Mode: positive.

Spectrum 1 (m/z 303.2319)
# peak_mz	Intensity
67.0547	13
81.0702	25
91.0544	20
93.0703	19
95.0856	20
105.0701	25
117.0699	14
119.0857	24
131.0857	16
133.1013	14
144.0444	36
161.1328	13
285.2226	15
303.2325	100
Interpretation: Neutral losses: H2O to 285.2226. Fragments with one fitting formula: 161.1328 C12H17+, 133.1013 C10H13+, 131.0857 C10H11+, 119.0857 C9H11+, 117.0699 C9H9+, 105.0701 C8H9+, 95.0856 C7H11+, 93.0703 C7H9+, 91.0544 C7H7+, 81.0702 C6H9+, 67.0547 C5H7+. Possible markers: 91.0544 (benzyl or tropylium). No confident formula. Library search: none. Eluted at 596 s.

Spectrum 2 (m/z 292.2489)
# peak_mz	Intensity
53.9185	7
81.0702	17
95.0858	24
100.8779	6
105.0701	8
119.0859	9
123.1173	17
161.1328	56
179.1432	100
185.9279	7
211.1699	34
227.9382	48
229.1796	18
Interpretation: Fragments with one fitting formula: 81.0702 C6H9+. No confident formula. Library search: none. Eluted at 475 s.

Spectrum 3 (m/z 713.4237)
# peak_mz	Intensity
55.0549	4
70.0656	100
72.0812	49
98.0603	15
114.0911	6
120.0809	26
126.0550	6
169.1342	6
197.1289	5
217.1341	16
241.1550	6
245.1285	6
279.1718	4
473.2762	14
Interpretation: Fragments with one fitting formula: 169.1342 C9H17N2O+, 126.0550 C6H8NO2+, 120.0809 C8H10N+, 98.0603 C5H8NO+, 72.0812 C4H10N+, 70.0656 C4H8N+. Possible markers: 120.0809 (phenylalanine immonium), 70.0656 (proline immonium). Ranked ion formulas (unconfirmed): C36H61N2O12+, score 0.09. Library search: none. Eluted at 547 s.

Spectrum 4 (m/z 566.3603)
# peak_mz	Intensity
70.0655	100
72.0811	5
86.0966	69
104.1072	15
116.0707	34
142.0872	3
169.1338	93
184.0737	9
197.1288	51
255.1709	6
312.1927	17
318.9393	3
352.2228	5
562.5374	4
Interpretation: Fragments with one fitting formula: 169.1338 C9H17N2O+, 116.0707 C5H10NO2+, 104.1072 C5H14NO+, 86.0966 C5H12N+, 72.0811 C4H10N+, 70.0655 C4H8N+. Possible markers: 70.0655 (proline immonium). Ranked ion formulas (unconfirmed): C33H48N3O5+, score 0.12. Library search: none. Eluted at 461 s.

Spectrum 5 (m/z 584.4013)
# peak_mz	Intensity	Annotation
61.0289	5	C2H5O2+
69.0339	9	C4H5O+
81.0340	3
85.0286	100	C4H5O2+
91.0392	4
97.0286	30	C5H5O2+
99.0442	6	C5H7O2+
109.0286	11	C6H5O2+
127.0391	35	C6H7O3+
145.0498	38	C6H9O4+
163.0606	4
Interpretation: Ion formula probably C28H58NO11+. (p = 0.61). Eluted at 691 s.
Possible structures for C28H54O11 [M+NH4]+ (probability): CCCCCCCCCCCCCCCCOC1OC(CO)C(OC2OC(CO)C(O)C(O)C2O)C(O)C1O (0.29); CCCCCCCCCCCCCCCCOC1OC(COC2OC(CO)C(O)C(O)C2O)C(O)C(O)C1O (0.06); CC(C)CCCC(C)CCCC(C)CCCOC1OC(COC2OC(CO)C(O)C(O)C2O)C(O)C(O)C1O (0.05); CCCCCCCCCCCCCCCCOC1OC(CO)C(O)C(O)C1OC1OC(CO)C(O)C(O)C1O (0.04); CCCCCCCCC(CCCCCC)COC1OC(CO)C(OC2OC(CO)C(O)C(O)C2O)C(O)C1O (0.03); none of these (0.53)

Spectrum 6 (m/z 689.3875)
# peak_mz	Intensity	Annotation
70.0655	100	C4H8N+
72.0808	9	C4H10N+
91.8890	11
91.9616	5
98.0600	9	C5H8NO+
120.0808	31	C8H10N+
126.0552	11	C6H8NO2+
159.0576	5
172.0961	7
195.1138	6	C10H15N2O2+
217.1346	13	C13H17N2O+
389.8785	7
473.2745	21
522.5121	6
Interpretation: Ion formula probably C34H53N6O9+. Another ion of the same compound would help confirm this. (p = 0.81). Eluted at 513 s.

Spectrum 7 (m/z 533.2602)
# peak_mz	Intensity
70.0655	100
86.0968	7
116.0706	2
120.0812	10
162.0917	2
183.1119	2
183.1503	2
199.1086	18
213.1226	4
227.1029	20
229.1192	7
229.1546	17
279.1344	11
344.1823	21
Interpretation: Fragments with one fitting formula: 120.0812 C8H10N+, 86.0968 C5H12N+, 70.0655 C4H8N+. Possible markers: 70.0655 (proline immonium). No confident formula. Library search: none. Eluted at 440 s.

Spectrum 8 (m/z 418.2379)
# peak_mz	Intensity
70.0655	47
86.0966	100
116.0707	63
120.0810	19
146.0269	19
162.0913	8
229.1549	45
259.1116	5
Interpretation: Fragments with one fitting formula: 120.0810 C8H10N+, 116.0707 C5H10NO2+, 86.0966 C5H12N+, 70.0655 C4H8N+. Possible markers: 120.0810 (phenylalanine immonium), 86.0966 (leucine or isoleucine immonium), 70.0655 (proline immonium). Ranked ion formulas (unconfirmed): C19H36N3O5S+, score 0.25. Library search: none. Eluted at 482 s.

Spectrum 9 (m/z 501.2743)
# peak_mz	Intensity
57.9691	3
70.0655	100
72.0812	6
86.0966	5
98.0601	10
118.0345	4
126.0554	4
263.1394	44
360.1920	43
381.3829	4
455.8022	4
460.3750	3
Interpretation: Fragments with one fitting formula: 98.0601 C5H8NO+, 72.0812 C4H10N+, 70.0655 C4H8N+. Possible markers: 70.0655 (proline immonium). No confident formula. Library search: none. Eluted at 459 s.

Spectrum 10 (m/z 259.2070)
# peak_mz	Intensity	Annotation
91.0544	18	C7H7+
93.0699	17	C7H9+
95.0857	21	C7H11+
105.0700	27	C8H9+
117.0698	17	C9H9+
131.0857	29	C10H11+
145.1012	30	C11H13+
147.1169	27	C11H15+
161.1326	29	C12H17+
171.1167	17	C13H15+
173.1326	29	C13H17+
199.1486	18	C15H19+
241.1967	32
259.2056	100	precursor
Interpretation: Ion formula C18H27O+; adduct and structure open. Likely class: Fatty Acyls. (p = 1.00). Eluted at 546 s.

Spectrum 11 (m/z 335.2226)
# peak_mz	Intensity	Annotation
55.0548	14	C4H7+
79.0546	18	C6H7+
81.0701	17	C6H9+
91.0543	17	C7H7+
93.0700	14	C7H9+
111.0439	14	C6H7O2+
119.0858	18	C9H11+
130.0653	100
131.0688	72
131.0853	15	C10H11+
145.1013	14	C11H13+
205.1227	15	C13H17O2+
299.2016	17	C20H27O2+
317.2114	18	C20H29O3+
Interpretation: Ion formula C20H31O4+; adduct and structure open. (p = 0.96). Eluted at 478 s.
Possible structures (probability): PGI2, CCCCCC(O)C=CC1C(O)CC2OC(=CCCCC(=O)O)CC21 as [M+H-H2O]+ (0.11); bicyclo-PGE2, CCCCC1C(=O)CCC2C(CC=CCCCC(=O)O)C(=O)CC12 as [M+H]+ (0.04); none of these (0.85)

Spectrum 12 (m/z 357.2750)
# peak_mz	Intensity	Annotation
109.1011	6	C8H13+
119.0852	3
136.1122	37	C9H14N+
137.0964	8	C9H13O+
150.0915	18	C9H12NO+
155.1069	13	C9H15O2+
164.1074	21	C10H14NO+
168.1022	5	C9H14NO2+
182.1177	35	C10H16NO2+
192.1016	5	C11H14NO2+
200.1279	5	C10H18NO3+
210.1127	100
228.1234	34	C11H18NO4+
266.1758	10
Interpretation: C19H37N2O4+; most likely C19H33NO4 as [M+NH4]+. No structure assigned. (p = 0.97). Eluted at 724 s.

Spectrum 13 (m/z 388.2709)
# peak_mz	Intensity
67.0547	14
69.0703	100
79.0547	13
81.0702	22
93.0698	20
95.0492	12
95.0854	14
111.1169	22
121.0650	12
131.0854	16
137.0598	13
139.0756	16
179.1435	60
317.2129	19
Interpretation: Fragments with one fitting formula: 131.0854 C10H11+, 121.0650 C8H9O+, 111.1169 C8H15+, 95.0854 C7H11+, 95.0492 C6H7O+, 93.0698 C7H9+, 81.0702 C6H9+, 79.0547 C6H7+, 69.0703 C5H9+, 67.0547 C5H7+. Ranked ion formulas (unconfirmed): C20H38NO6+, score 0.44; C21H42NOS2+, score 0.22. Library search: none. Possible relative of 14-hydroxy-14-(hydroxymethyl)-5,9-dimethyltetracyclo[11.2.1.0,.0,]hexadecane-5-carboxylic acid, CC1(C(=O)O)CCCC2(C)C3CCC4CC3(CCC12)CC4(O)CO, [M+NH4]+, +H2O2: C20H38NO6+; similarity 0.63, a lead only. Eluted at 560 s.

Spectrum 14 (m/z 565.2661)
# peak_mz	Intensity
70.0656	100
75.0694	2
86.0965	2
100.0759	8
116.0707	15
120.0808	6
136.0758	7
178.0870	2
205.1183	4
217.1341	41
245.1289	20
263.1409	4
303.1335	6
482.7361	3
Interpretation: Fragments with one fitting formula: 136.0758 C8H10NO+, 120.0808 C8H10N+, 116.0707 C5H10NO2+, 100.0759 C5H10NO+, 70.0656 C4H8N+. Possible markers: 70.0656 (proline immonium). No confident formula. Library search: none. Eluted at 455 s.

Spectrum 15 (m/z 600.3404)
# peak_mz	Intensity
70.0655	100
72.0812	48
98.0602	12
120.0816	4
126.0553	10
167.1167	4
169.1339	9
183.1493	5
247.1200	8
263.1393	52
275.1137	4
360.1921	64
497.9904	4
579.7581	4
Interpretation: Fragments with one fitting formula: 169.1339 C9H17N2O+, 126.0553 C6H8NO2+, 98.0602 C5H8NO+, 72.0812 C4H10N+, 70.0655 C4H8N+. Possible markers: 70.0655 (proline immonium). Ranked ion formulas (unconfirmed): C31H46N5O7+, score 0.10. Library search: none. Eluted at 487 s.

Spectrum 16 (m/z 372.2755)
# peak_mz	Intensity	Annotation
67.0546	37	C5H7+
79.0545	32	C6H7+
81.0337	56	C5H5O+
81.0701	42	C6H9+
93.0700	50	C7H9+
95.0492	31	C6H7O+
95.0856	100	C7H11+
105.0700	28	C8H9+
121.1012	52	C9H13+
133.1014	42	C10H13+
139.1122	28	C9H15O+
151.1119	30	C10H15O+
161.0965	28	C11H13O+
179.1068	30	C11H15O2+
Interpretation: C20H38NO5+; most likely C20H34O5 as [M+NH4]+. No structure assigned. (p = 0.84). Eluted at 663 s.
Possible structures for C20H34O5 [M+NH4]+ (probability): CCOC(=O)CCCCCCCC1OC1CC1OC1CC1OC1CC (0.19); none of these (0.81)

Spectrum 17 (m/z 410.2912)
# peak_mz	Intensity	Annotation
67.0547	9	C5H7+
81.0701	13	C6H9+
84.0445	43	C4H6NO+
93.0699	5	C7H9+
95.0855	13	C7H11+
102.0550	25	C4H8NO2+
107.0857	3
109.1012	8	C8H13+
119.0858	4	C9H11+
121.1013	3
123.1169	5	C9H15+
130.0500	100	C5H8NO3+
148.0606	93	C5H10NO4+
161.1328	4	C12H17+
Interpretation: C23H40NO5+; most likely C23H39NO5 as [M+H]+. No structure assigned. Likely class: Carboxylic acids and derivatives. (p = 0.98). Eluted at 674 s.

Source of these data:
Source given for the study: 818|Bacteroides thetaiotaomicron
Acquired on: Q Exactive
Sample metadata: extract: C18 SPE, methanol-water (1:1); time: 72 h; treatment: Beef extract; method: C18 reverse phase, positive mode, Q Exactive; medium: PSB
Data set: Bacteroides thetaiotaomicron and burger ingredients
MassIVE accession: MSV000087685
